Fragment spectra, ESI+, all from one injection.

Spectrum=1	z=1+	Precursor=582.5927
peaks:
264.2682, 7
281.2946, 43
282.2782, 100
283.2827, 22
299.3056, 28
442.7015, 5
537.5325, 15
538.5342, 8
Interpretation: [M+NH4]+ of C36H72N2O2; a weak lead is N-[2-(hexadecanoylamino)ethyl]octadecanamide, CCCCCCCCCCCCCCCCCC(=O)NCCNC(=O)CCCCCCCCCCCCCCC or something close to it. Estimated probability 0.51. RT 0.8 min.
Annotated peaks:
299.3056 C18H39N2O+
282.2782 C18H36NO+
281.2946 C18H37N2+
264.2682 C18H34N+
Possible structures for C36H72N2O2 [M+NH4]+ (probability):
0.41 N-[2-(hexadecanoylamino)ethyl]octadecanamide, CCCCCCCCCCCCCCCCCC(=O)NCCNC(=O)CCCCCCCCCCCCCCC
0.59 something else

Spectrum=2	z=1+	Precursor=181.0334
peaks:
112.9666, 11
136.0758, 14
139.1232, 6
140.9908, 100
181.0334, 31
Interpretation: Formula: undetermined. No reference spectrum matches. RT 4.2 min.

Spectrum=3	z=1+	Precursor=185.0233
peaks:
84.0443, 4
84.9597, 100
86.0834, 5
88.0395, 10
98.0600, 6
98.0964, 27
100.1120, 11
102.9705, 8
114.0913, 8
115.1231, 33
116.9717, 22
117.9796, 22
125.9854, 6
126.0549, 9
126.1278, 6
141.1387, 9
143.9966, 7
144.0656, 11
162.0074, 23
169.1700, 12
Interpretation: Reads as inorganic or metal-containing ion. A better scan would help confirm this. Estimated probability 0.78. RT 6.0 min.

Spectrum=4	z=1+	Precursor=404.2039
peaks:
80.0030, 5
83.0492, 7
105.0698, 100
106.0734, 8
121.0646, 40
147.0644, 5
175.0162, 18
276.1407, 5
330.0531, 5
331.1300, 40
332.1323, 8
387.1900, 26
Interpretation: Fragments with one fitting formula: 121.0646 C8H9O+, 105.0698 C8H9+, 83.0492 C5H7O+. Formula: undetermined. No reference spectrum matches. RT 0.6 min.

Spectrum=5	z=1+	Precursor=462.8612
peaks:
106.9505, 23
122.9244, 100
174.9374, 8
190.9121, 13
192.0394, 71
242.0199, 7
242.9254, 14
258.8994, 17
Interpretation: Reads as inorganic or metal-containing ion. Estimated probability 0.80. RT 4.6 min.

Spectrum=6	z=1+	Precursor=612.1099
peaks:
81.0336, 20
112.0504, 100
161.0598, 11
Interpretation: [M+H]+ of C19H27N5O14P2; a weak lead is Cc1cn(C2CC(OP(=O)(O)O)C(COP(=O)(O)OC3CC(n4ccc(N)nc4=O)OC3CO)O2)c(=O)[nH]c1=O or something close to it. Likely class: Pyrimidine nucleotides. Estimated probability 0.52. RT 6.0 min.
Annotated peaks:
112.0504 C4H6N3O+
81.0336 C5H5O+

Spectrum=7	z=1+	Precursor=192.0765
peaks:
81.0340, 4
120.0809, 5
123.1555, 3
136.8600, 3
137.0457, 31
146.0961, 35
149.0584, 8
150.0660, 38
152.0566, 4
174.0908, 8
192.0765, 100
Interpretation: C9H10N3O2+; most likely C9H9N3O2 as [M+H]+. No structure assigned. RT 1.5 min.

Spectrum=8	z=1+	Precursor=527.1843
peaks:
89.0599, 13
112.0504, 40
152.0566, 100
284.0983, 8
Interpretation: Fragments with one fitting formula: 112.0504 C4H6N3O+, 89.0599 C4H9O2+. Formula: undetermined. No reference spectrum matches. RT 3.1 min.

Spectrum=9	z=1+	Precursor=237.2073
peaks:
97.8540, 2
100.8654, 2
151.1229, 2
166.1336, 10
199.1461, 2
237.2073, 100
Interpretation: C13H25N4+; most likely C13H24N4 as [M+H]+. No structure assigned. Estimated probability 0.88. RT 6.2 min.
Annotated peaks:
237.2073 precursor
166.1336 C9H16N3+ (loss of C4H9N)
151.1229 C9H15N2+ (loss of C4H10N2)

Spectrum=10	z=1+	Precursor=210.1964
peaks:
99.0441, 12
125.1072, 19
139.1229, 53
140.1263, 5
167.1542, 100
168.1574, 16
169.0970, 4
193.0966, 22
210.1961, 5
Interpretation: Tentative composition C12H24N3+. This spectrum alone may not be enough to confirm it. Estimated probability 0.78. RT 0.7 min.
Annotated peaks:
210.1961 precursor
167.1542 C10H19N2+ (loss of C2H5N)
139.1229 C8H15N2+ (loss of C4H9N)
125.1072 C7H13N2+ (loss of C5H11N)

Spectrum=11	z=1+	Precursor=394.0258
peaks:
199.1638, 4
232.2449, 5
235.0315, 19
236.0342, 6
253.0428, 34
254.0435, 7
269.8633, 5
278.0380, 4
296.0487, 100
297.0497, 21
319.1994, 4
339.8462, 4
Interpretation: Neutral losses: H3PO4 to 296.0487. Ranked ion formulas (unconfirmed): C16H13ClN3O5S+ (69% of fragment height). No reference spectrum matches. RT 5.5 min.

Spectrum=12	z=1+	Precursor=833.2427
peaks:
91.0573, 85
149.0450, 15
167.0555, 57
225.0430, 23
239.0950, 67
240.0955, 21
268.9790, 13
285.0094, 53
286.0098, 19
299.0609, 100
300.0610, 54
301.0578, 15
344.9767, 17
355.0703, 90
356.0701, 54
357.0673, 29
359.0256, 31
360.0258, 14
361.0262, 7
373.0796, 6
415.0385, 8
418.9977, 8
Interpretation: Reads as siloxane background ion. Estimated probability 0.95. RT 0.6 min.

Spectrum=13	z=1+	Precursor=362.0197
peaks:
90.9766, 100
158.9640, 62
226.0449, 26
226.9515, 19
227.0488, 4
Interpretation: Reads as inorganic or metal-containing ion. Estimated probability 0.80. RT 4.6 min.

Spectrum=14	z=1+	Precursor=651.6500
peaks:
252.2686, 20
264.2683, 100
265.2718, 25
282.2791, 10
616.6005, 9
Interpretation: Tentatively the lipid Cer 42:1;O2 (C42H83NO3, [M+H]+). The selected precursor is its M+1 isotope peak. Estimated probability 0.57. RT 12.7 min.

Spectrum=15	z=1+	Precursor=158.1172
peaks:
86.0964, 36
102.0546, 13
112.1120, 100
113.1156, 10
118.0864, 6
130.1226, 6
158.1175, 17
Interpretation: C8H16NO2+; most likely C8H15NO2 as [M+H]+. No structure assigned. Estimated probability 0.83. RT 2.5 min.
Annotated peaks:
158.1175 precursor
130.1226 C7H16NO+ (loss of CO)
118.0864 C5H12NO2+ (loss of C3H4)
112.1120 C7H14N+ (loss of CH2O2)
102.0546 C4H8NO2+ (loss of C4H8)
86.0964 C5H12N+ (loss of C3H4O2)

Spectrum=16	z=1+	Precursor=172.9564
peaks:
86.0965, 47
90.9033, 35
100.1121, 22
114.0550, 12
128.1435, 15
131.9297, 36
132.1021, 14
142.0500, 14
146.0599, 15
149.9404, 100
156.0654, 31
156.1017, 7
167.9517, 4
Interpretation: Reads as inorganic or metal-containing ion. Estimated probability 0.80. RT 0.7 min.

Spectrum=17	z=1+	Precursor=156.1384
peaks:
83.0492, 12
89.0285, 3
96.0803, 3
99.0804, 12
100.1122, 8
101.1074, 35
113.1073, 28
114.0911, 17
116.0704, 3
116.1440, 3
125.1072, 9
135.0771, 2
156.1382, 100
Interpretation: C9H18NO+; most likely C9H17NO as [M+H]+. No structure assigned. RT 3.7 min.

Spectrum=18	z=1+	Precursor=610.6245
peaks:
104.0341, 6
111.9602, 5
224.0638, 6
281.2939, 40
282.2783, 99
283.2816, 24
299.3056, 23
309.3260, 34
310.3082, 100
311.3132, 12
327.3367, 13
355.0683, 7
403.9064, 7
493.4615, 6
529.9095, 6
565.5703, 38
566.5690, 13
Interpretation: The ion is C38H80N3O2+. Another ion of the same compound would help confirm this. RT 0.7 min.

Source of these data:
Organism: Homo sapiens
MS platform: Q Exactive
Method: HILIC positive DDA Q Exactive
Clinical group: cystic fibrosis
Extract: methanol, then water/methanol 4:1
Treatment: tobramycin
Material: sputum
Dataset: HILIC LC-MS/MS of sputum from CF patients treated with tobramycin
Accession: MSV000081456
